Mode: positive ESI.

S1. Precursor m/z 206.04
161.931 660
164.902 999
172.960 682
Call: Reads as inorganic or metal-containing ion. A better scan would help confirm this. Estimated probability 0.78. RT = 117 s

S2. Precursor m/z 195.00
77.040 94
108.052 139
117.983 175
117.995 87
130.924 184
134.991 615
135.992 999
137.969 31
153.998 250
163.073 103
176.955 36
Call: Reads as inorganic or metal-containing ion. A better scan would help confirm this. Estimated probability 0.78. RT = 118 s

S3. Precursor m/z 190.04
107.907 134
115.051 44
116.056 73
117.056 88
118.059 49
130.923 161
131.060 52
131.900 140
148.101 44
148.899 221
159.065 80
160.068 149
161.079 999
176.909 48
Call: Reads as inorganic or metal-containing ion. A better scan would help confirm this. Estimated probability 0.78. RT = 119 s

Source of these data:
Acquired on: ABI Sciex 5600 TripleTOF
Run type: standard
Run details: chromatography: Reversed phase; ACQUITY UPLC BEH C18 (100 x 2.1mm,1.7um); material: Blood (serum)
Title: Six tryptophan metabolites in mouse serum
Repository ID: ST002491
